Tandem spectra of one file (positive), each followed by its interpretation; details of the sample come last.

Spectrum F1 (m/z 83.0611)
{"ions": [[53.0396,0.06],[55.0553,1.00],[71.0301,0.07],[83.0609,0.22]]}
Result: Likely formula C4H6N2 ([M+H]+, ion C4H7N2+). RT 13.9 min.

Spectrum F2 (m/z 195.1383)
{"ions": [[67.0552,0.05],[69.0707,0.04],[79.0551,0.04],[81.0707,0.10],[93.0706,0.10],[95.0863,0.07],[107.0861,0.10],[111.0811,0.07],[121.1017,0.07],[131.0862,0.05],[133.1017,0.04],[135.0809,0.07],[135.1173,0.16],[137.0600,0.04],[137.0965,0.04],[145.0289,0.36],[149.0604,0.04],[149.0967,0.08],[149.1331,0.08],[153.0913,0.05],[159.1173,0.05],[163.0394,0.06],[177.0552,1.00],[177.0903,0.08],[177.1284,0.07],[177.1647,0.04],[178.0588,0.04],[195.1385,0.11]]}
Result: Ion formula C12H19O2+; adduct and structure open. Much of the strong signal is not assigned to this ion. RT 13.6 min.

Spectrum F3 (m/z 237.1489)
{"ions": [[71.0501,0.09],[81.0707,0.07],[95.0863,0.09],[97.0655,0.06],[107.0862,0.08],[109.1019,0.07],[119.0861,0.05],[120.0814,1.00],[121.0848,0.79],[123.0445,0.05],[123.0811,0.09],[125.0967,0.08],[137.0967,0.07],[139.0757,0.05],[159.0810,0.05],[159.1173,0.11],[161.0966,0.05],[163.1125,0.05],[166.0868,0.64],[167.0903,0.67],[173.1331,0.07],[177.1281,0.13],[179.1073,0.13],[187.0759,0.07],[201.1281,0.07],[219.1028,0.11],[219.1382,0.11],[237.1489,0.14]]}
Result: Neutral losses: H2O to 219.1382, C2H4O2 to 177.1281. By mass alone: 173.1331 C13H17+, 163.1125 C11H15O+, 159.1173 C12H15+, 137.0967 C9H13O+, 125.0967 C8H13O+, 123.0811 C8H11O+, 109.1019 C8H13+, 107.0862 C8H11+, 97.0655 C6H9O+, 95.0863 C7H11+, 81.0707 C6H9+, 71.0501 C4H7O+. No formula scored well. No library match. RT 14.0 min.

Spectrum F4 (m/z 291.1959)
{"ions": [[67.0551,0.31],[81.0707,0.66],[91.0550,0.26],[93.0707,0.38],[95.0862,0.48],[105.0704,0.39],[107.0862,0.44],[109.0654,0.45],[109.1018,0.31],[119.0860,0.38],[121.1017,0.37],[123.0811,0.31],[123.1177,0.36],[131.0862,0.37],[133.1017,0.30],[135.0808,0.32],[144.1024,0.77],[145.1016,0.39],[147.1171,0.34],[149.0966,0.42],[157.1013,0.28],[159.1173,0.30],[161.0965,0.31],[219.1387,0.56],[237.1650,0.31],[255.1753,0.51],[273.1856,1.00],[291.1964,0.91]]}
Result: Neutral losses: H2O to 273.1856, 2 H2O to 255.1753, 3 H2O to 237.1650. By mass alone: 159.1173 C12H15+, 157.1013 C12H13+, 147.1171 C11H15+, 145.1016 C11H13+, 133.1017 C10H13+, 131.0862 C10H11+, 123.1177 C9H15+, 123.0811 C8H11O+, 121.1017 C9H13+, 119.0860 C9H11+, 109.1018 C8H13+, 109.0654 C7H9O+, 107.0862 C8H11+, 105.0704 C8H9+, 95.0862 C7H11+, 93.0707 C7H9+, 91.0550 C7H7+, 81.0707 C6H9+, 67.0551 C5H7+. Commonly read as 91.0550 (benzyl or tropylium), though other structures fit. No formula scored well. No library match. RT 13.6 min.

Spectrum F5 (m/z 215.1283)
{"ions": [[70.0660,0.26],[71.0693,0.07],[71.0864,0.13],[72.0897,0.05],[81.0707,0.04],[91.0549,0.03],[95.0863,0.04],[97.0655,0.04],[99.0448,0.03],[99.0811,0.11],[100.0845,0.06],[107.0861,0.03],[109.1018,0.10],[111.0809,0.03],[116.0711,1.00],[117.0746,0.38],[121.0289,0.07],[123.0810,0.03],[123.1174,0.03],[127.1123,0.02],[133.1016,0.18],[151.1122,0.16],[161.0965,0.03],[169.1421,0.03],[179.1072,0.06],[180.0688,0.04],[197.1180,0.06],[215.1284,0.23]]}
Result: Neutral losses: CH2O2 + H2O to 151.1122. By mass alone: 109.1018 C8H13+, 99.0811 C6H11O+, 71.0864 C5H11+, 70.0660 C4H8N+. Commonly read as 70.0660 (proline immonium), though other structures fit. No formula scored well. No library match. RT 13.7 min.

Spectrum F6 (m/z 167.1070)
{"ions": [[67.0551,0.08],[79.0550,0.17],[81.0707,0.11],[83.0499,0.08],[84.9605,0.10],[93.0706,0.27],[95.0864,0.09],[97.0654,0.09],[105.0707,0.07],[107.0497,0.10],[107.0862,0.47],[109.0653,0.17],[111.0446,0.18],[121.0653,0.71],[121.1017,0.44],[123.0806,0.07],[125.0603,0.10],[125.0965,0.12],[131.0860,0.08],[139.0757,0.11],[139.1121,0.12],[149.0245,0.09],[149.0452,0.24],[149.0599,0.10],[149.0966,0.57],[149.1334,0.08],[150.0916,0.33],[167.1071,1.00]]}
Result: Likely formula C10H14O2 ([M+H]+, ion C10H15O2+). (p = 0.79). RT 14.1 min.
Assigned peaks: 67.0551: C5H7+; 79.0550: C6H7+ loss of C4H8O2; 81.0707: C6H9+ loss of C4H6O2; 83.0499: C5H7O+ loss of C5H8O; 93.0706: C7H9+ loss of C3H6O2; 95.0864: C7H11+ loss of C3H4O2; 97.0654: C6H9O+ loss of C4H6O; 105.0707: C8H9+ loss of C2H6O2; 107.0497: C7H7O+ loss of C3H8O; 107.0862: C8H11+ loss of C2H4O2; 109.0653: C7H9O+ loss of C3H6O; 111.0446: C6H7O2+ loss of C4H8; 121.0653: C8H9O+ loss of C2H6O; 121.1017: C9H13+ loss of CH2O2; 123.0806: C8H11O+ loss of C2H4O; 125.0603: C7H9O2+ loss of C3H6; 125.0965: C8H13O+ loss of C2H2O; 131.0860: C10H11+ loss of 2 H2O; 139.0757: C8H11O2+ loss of C2H4; 139.1121: C9H15O+ loss of CO; 149.0966: C10H13O+ loss of H2O; 167.1071: precursor

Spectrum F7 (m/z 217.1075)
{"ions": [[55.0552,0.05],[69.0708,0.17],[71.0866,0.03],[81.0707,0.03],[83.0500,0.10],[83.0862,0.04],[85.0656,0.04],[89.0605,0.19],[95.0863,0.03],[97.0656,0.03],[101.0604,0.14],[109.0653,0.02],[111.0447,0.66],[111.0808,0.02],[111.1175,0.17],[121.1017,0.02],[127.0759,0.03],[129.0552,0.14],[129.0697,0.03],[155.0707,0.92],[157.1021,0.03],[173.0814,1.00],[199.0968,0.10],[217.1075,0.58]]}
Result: Tentatively Lactone G (AA-DEG), O=C1CCCCC(=O)OCCOCCO1 (C10H16O5, [M+H]+). (p = 0.60). RT 13.8 min.
Structure candidates for C10H16O5 [M+H]+, most likely first: Lactone G (AA-DEG), O=C1CCCCC(=O)OCCOCCO1 (0.60); something else (0.40)
Assigned peaks: 55.0552: C4H7+; 69.0708: C5H9+; 83.0500: C5H7O+; 83.0862: C6H11+; 89.0605: C4H9O2+; 101.0604: C5H9O2+; 111.0447: C6H7O2+; 111.1175: C8H15+; 129.0552: C6H9O3+ loss of C4H8O2; 155.0707: C8H11O3+ loss of C2H6O2; 173.0814: C8H13O4+ loss of C2H4O; 199.0968: C10H15O4+ loss of H2O; 217.1075: precursor

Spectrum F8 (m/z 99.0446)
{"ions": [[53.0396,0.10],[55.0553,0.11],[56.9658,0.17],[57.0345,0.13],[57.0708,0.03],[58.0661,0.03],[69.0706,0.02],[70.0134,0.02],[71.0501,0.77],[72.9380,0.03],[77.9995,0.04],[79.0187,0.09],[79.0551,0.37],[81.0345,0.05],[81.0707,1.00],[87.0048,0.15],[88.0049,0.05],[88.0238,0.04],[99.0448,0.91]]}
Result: Best ion formula, uncertain: C5H7O2+. RT 14.0 min.

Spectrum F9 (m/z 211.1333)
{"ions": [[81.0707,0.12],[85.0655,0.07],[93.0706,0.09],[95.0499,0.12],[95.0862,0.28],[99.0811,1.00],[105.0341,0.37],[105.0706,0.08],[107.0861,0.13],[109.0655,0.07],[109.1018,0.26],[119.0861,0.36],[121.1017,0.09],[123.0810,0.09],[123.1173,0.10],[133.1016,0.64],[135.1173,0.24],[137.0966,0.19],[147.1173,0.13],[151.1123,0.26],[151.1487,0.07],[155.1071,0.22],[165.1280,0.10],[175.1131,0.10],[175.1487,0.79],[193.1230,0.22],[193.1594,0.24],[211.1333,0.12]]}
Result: Likely formula C12H18O3 ([M+H]+, ion C12H19O3+). (p = 0.81). RT 13.8 min.
Assigned peaks: 81.0707: C6H9+; 85.0655: C5H9O+; 93.0706: C7H9+; 95.0499: C6H7O+; 95.0862: C7H11+; 99.0811: C6H11O+; 105.0341: C7H5O+; 105.0706: C8H9+; 107.0861: C8H11+; 109.0655: C7H9O+; 109.1018: C8H13+; 119.0861: C9H11+ loss of C3H8O3; 121.1017: C9H13+ loss of C3H6O3; 123.0810: C8H11O+ loss of C4H8O2; 123.1173: C9H15+ loss of C3H4O3; 133.1016: C10H13+ loss of C2H6O3; 135.1173: C10H15+ loss of C2H4O3; 137.0966: C9H13O+ loss of C3H6O2; 147.1173: C11H15+ loss of CH2O2 + H2O; 151.1123: C10H15O+ loss of C2H4O2; 155.1071: C9H15O2+ loss of C3H4O; 165.1280: C11H17O+ loss of CH2O2; 175.1131: C12H15O+ loss of 2 H2O; 193.1230: C12H17O2+ loss of H2O; 211.1333: precursor

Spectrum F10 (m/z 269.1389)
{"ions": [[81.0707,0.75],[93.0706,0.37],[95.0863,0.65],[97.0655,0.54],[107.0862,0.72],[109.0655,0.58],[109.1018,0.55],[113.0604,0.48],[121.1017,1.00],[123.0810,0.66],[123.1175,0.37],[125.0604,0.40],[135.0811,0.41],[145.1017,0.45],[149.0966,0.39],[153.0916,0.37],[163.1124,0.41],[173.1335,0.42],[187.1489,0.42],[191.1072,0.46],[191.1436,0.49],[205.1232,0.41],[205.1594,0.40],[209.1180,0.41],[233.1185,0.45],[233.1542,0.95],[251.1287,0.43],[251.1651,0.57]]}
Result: Likely formula C14H20O5 ([M+H]+, ion C14H21O5+). A better scan would help confirm this. (p = 0.75). RT 13.8 min.
Assigned peaks: 81.0707: C6H9+; 93.0706: C7H9+; 95.0863: C7H11+; 97.0655: C6H9O+; 107.0862: C8H11+; 109.0655: C7H9O+; 109.1018: C8H13+; 113.0604: C6H9O2+; 121.1017: C9H13+; 123.0810: C8H11O+; 123.1175: C9H15+; 125.0604: C7H9O2+; 135.0811: C9H11O+; 145.1017: C11H13+; 149.0966: C10H13O+; 153.0916: C9H13O2+; 163.1124: C11H15O+; 173.1335: C13H17+ loss of CH4O5; 191.1072: C12H15O2+ loss of C2H6O3; 191.1436: C13H19O+ loss of CH2O4; 205.1232: C13H17O2+ loss of CH2O2 + H2O; 209.1180: C12H17O3+ loss of C2H4O2; 233.1185: C14H17O3+ loss of 2 H2O; 251.1287: C14H19O4+ loss of H2O

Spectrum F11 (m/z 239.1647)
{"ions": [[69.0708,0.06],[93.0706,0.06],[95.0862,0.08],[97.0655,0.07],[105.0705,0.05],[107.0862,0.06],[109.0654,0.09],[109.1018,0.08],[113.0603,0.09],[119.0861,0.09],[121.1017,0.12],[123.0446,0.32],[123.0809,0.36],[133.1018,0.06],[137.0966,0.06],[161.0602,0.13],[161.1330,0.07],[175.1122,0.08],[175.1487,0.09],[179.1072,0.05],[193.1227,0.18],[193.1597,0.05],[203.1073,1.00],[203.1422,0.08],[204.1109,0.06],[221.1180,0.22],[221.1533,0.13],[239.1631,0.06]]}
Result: Ion formula C14H23O3+; adduct and structure open. Much of the strong signal is not assigned to this ion. RT 13.7 min.

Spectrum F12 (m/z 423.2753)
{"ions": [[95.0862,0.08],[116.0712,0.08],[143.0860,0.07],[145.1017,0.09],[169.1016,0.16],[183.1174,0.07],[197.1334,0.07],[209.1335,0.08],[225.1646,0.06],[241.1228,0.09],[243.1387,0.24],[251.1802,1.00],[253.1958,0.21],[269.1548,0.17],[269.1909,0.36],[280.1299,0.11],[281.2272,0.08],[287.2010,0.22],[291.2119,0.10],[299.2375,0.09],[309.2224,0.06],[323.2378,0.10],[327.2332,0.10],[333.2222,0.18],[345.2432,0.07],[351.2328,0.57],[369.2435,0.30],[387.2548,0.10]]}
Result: Likely formula C24H38O6 ([M+H]+, ion C24H39O6+). Much of the strong signal is not assigned to this ion. RT 13.7 min.

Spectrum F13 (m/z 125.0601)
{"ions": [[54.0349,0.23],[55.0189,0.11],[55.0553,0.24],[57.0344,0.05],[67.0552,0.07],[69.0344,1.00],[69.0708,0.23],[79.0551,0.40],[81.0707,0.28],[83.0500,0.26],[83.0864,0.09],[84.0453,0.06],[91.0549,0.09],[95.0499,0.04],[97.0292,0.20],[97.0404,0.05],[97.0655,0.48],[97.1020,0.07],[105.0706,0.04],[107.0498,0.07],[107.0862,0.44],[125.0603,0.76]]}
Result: Likely formula C7H8O2 ([M+H]+, ion C7H9O2+). (p = 0.72). RT 14.1 min.
Assigned peaks: 55.0189: C3H3O+ loss of C4H6O; 55.0553: C4H7+ loss of C3H2O2; 57.0344: C3H5O+ loss of C4H4O; 67.0552: C5H7+ loss of C2H2O2; 69.0344: C4H5O+ loss of C3H4O; 69.0708: C5H9+ loss of C2O2; 79.0551: C6H7+ loss of CH2O2; 81.0707: C6H9+ loss of CO2; 83.0500: C5H7O+ loss of C2H2O; 97.0292: C5H5O2+ loss of C2H4; 97.0655: C6H9O+ loss of CO; 107.0498: C7H7O+ loss of H2O; 125.0603: precursor

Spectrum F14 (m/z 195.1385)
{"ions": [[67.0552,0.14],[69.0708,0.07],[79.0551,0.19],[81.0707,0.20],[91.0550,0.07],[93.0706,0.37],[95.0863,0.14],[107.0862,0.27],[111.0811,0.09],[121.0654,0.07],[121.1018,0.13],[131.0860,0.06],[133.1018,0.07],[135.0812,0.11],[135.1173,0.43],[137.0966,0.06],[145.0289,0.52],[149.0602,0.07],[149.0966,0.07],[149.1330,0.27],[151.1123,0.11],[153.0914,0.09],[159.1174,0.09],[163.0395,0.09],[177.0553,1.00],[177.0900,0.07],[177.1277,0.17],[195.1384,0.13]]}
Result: Ion formula C12H19O2+; adduct and structure open. (p = 1.00). RT 13.9 min.
Assigned peaks: 67.0552: C5H7+; 69.0708: C5H9+; 79.0551: C6H7+; 81.0707: C6H9+; 91.0550: C7H7+; 93.0706: C7H9+; 95.0863: C7H11+; 107.0862: C8H11+ loss of C4H8O2; 111.0811: C7H11O+ loss of C5H8O; 121.0654: C8H9O+ loss of C4H10O; 121.1018: C9H13+ loss of C3H6O2; 131.0860: C10H11+ loss of C2H8O2; 133.1018: C10H13+ loss of C2H6O2; 135.0812: C9H11O+ loss of C3H8O; 135.1173: C10H15+ loss of C2H4O2; 137.0966: C9H13O+ loss of C3H6O; 149.0966: C10H13O+ loss of C2H6O; 149.1330: C11H17+ loss of CH2O2; 151.1123: C10H15O+ loss of C2H4O; 153.0914: C9H13O2+ loss of C3H6; 159.1174: C12H15+ loss of 2 H2O; 177.1277: C12H17O+ loss of H2O; 195.1384: precursor

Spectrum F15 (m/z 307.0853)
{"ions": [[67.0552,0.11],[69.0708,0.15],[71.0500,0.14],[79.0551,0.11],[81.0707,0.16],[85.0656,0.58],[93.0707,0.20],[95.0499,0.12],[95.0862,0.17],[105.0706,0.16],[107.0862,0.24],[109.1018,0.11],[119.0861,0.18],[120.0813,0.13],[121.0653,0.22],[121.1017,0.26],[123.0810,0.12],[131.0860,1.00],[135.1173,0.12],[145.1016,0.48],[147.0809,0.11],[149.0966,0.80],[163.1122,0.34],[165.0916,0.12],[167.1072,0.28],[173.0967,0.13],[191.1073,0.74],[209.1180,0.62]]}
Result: By mass alone: 145.1016 C11H13+, 135.1173 C10H15+, 131.0860 C10H11+, 123.0810 C8H11O+, 121.1017 C9H13+, 121.0653 C8H9O+, 120.0813 C8H10N+, 119.0861 C9H11+, 109.1018 C8H13+, 107.0862 C8H11+, 105.0706 C8H9+, 95.0862 C7H11+, 95.0499 C6H7O+, 93.0707 C7H9+, 85.0656 C5H9O+, 81.0707 C6H9+, 79.0551 C6H7+, 71.0500 C4H7O+, 69.0708 C5H9+, 67.0552 C5H7+. Ranked ion formulas (unconfirmed): C12H19O7S+ 0.48; C15H16ClN2O3+ 0.10. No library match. RT 13.9 min.

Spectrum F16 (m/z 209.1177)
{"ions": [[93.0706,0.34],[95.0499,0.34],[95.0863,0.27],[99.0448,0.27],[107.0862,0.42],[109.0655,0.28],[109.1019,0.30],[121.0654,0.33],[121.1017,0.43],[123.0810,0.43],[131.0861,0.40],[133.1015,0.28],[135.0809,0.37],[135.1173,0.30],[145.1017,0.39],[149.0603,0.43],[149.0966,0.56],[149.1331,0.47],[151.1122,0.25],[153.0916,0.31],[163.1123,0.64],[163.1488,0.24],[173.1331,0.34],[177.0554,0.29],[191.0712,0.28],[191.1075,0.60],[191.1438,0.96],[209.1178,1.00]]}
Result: Likely formula C12H16O3 ([M+H]+, ion C12H17O3+). (p = 0.72). RT 13.6 min.
Assigned peaks: 93.0706: C7H9+; 95.0499: C6H7O+; 95.0863: C7H11+; 99.0448: C5H7O2+; 107.0862: C8H11+; 109.0655: C7H9O+; 109.1019: C8H13+; 121.0654: C8H9O+ loss of C4H8O2; 121.1017: C9H13+ loss of C3H4O3; 123.0810: C8H11O+ loss of C4H6O2; 131.0861: C10H11+ loss of C2H6O3; 133.1015: C10H13+ loss of C2H4O3; 135.0809: C9H11O+ loss of C3H6O2; 135.1173: C10H15+ loss of C2H2O3; 145.1017: C11H13+ loss of CH2O2 + H2O; 149.0603: C9H9O2+ loss of C3H8O; 149.0966: C10H13O+ loss of C2H4O2; 151.1122: C10H15O+ loss of C2H2O2; 153.0916: C9H13O2+ loss of C3H4O; 163.1123: C11H15O+ loss of CH2O2; 191.1075: C12H15O2+ loss of H2O; 209.1178: precursor

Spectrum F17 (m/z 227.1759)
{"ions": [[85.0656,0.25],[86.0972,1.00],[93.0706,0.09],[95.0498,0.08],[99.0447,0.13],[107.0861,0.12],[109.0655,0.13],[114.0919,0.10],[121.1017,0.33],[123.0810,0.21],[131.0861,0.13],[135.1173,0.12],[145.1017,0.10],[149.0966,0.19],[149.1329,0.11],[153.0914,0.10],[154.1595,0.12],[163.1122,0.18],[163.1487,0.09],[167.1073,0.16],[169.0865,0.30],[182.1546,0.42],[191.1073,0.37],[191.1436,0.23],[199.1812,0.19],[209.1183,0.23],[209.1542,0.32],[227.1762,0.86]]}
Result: Best ion formula, uncertain: C12H23N2O2+. (p = 0.59). RT 13.6 min.
Structure candidates for C12H22N2O2 [M+H]+, most likely first: Cyclo-(Leu-Ile), CCC(C)C1N=C(O)C(CC(C)C)N=C1O (0.14); Cyclo(L-leucyl-leucyl), CC(C)CC1NC(=O)C(CC(C)C)NC1=O (0.10); something else (0.76)
Assigned peaks: 85.0656: C5H9O+; 86.0972: C5H12N+; 93.0706: C7H9+; 95.0498: C6H7O+; 99.0447: C5H7O2+; 107.0861: C8H11+; 109.0655: C7H9O+; 114.0919: C6H12NO+; 121.1017: C9H13+; 123.0810: C8H11O+; 131.0861: C10H11+ loss of C2H12N2O2; 135.1173: C10H15+ loss of C2H8N2O2; 145.1017: C11H13+ loss of CH10N2O2; 149.0966: C10H13O+ loss of C2H10N2O; 149.1329: C11H17+ loss of CH6N2O2; 153.0914: C9H13O2+ loss of C3H10N2; 154.1595: C10H20N+ loss of C2H3NO2; 163.1122: C11H15O+ loss of CH8N2O; 167.1073: C10H15O2+ loss of C2H8N2; 182.1546: C11H20NO+ loss of CH3NO; 199.1812: C11H23N2O+ loss of CO; 227.1762: precursor

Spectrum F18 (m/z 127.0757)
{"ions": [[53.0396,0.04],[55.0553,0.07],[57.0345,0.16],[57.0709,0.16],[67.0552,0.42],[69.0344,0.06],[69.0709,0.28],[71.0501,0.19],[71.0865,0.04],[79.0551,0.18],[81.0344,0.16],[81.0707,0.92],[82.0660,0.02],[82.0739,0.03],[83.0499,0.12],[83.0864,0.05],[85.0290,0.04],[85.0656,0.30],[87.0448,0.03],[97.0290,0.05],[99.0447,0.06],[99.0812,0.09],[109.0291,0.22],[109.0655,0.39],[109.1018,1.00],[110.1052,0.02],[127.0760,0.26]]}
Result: Likely formula C7H10O2 ([M+H]+, ion C7H11O2+). (p = 0.88). RT 14.1 min.
Assigned peaks: 55.0553: C4H7+ loss of C3H4O2; 57.0345: C3H5O+ loss of C4H6O; 57.0709: C4H9+ loss of C3H2O2; 67.0552: C5H7+ loss of C2H4O2; 69.0344: C4H5O+ loss of C3H6O; 69.0709: C5H9+ loss of C2H2O2; 71.0501: C4H7O+ loss of C3H4O; 79.0551: C6H7+ loss of CH4O2; 81.0344: C5H5O+ loss of C2H6O; 81.0707: C6H9+ loss of CH2O2; 83.0499: C5H7O+ loss of C2H4O; 83.0864: C6H11+ loss of CO2; 85.0290: C4H5O2+ loss of C3H6; 85.0656: C5H9O+ loss of C2H2O; 97.0290: C5H5O2+ loss of C2H6; 99.0447: C5H7O2+ loss of C2H4; 99.0812: C6H11O+ loss of CO; 109.0655: C7H9O+ loss of H2O; 127.0760: precursor

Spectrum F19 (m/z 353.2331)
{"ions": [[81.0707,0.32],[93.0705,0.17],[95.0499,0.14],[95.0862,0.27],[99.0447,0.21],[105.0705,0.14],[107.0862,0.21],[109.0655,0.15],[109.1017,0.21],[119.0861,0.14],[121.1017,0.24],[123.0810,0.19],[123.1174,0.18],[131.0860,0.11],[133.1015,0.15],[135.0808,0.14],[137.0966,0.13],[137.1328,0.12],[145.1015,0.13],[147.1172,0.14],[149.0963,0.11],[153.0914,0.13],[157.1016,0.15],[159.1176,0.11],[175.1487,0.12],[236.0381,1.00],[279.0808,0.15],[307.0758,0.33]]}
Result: Likely formula C20H32O5 ([M+H]+, ion C20H33O5+). (p = 0.93). RT 13.7 min.
Assigned peaks: 81.0707: C6H9+; 93.0705: C7H9+; 95.0499: C6H7O+; 95.0862: C7H11+; 99.0447: C5H7O2+; 105.0705: C8H9+; 107.0862: C8H11+; 109.0655: C7H9O+; 109.1017: C8H13+; 119.0861: C9H11+; 121.1017: C9H13+; 123.0810: C8H11O+; 123.1174: C9H15+; 131.0860: C10H11+; 133.1015: C10H13+; 135.0808: C9H11O+; 137.0966: C9H13O+; 137.1328: C10H17+; 145.1015: C11H13+; 147.1172: C11H15+; 149.0963: C10H13O+; 153.0914: C9H13O2+; 157.1016: C12H13+; 159.1176: C12H15+; 175.1487: C13H19+

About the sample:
Species: Mus musculus
MS platform: Q-Exactive
Study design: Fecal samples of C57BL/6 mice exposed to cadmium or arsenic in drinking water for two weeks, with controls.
Strain: C57BL/6
Medium: drinking water
Method: nanoLC Q-Exactive positive DDA
Time: 2 weeks exposure
Material: feces
Project: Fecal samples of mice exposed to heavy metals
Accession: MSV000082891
